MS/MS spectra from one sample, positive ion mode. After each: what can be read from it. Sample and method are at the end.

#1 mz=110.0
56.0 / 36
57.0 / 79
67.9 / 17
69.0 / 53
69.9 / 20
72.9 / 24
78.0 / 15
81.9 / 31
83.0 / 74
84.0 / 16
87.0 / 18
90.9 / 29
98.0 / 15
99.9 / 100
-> Likely inorganic or metal-containing ion. Confidence 0.80. RT 15.0 min.

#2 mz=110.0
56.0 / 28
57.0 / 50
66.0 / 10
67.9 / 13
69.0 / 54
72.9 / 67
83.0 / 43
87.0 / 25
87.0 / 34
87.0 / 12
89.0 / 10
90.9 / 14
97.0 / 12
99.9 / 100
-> Likely inorganic or metal-containing ion. This scan alone may not settle the call. Confidence 0.74. RT 15.1 min.

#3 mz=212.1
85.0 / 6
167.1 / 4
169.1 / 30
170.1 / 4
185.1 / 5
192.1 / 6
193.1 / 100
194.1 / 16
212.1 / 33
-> Tentative composition C13H11N2O+. The selected precursor is its M+1 isotope peak. Confidence 0.69. RT 15.4 min.

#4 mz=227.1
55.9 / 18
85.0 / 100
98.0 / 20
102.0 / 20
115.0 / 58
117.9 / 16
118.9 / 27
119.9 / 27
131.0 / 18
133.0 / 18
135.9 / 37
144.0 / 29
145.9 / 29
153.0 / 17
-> Tentative composition C10H20NaO4+. This scan alone may not settle the call. RT 15.8 min.

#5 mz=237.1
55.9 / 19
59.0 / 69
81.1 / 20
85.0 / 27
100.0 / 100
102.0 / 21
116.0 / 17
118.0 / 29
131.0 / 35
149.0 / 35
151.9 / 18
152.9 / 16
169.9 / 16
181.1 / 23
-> Tentative composition C14H9N2O2+. This scan alone may not settle the call. RT 15.7 min.

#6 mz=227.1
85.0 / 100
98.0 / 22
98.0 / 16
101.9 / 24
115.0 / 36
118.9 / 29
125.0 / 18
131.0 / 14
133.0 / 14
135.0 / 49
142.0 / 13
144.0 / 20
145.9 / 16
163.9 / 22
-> Tentative composition C10H20NaO4+. This scan alone may not settle the call. RT 15.7 min.

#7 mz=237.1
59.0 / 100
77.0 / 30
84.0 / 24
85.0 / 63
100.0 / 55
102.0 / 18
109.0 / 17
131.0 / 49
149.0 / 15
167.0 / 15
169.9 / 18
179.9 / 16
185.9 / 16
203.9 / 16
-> Tentative composition C14H9N2O2+. This scan alone may not settle the call. RT 15.7 min.

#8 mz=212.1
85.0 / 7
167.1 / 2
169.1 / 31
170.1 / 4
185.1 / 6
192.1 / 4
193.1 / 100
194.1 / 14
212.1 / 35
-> Tentatively 1-acetyl beta carboline, CC(=O)c1nccc2c1[nH]c1ccccc12 (C13H10N2O, [M+H]+). The selected precursor is its M+1 isotope peak. Confidence 0.67. RT 15.2 min.

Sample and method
Instrument: maXis
Run type: blank
Dataset: Dataset Creation from GNPS Molcular Networking - Pseudomonas, streptomycetes, and Nocardia spp.
Accession: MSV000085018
